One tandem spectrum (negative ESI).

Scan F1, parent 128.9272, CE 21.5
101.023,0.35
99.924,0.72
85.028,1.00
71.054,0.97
Likely inorganic or metal-containing ion. This scan alone may not settle the call. Estimated probability 0.78. The spectrum may be mixed. Eluted at 740 s.

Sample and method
Sample origin: Solanum lycopersicum
MS platform: Thermo Q Exactive Plus Orbitrap
Run details: method: C30 reversed phase, negative mode; extract: isopropanol/chloroform/methanol lipid extraction; treatment: hypoxia (48 h waterlogging); material: roots; strain: Moneymaker
Study: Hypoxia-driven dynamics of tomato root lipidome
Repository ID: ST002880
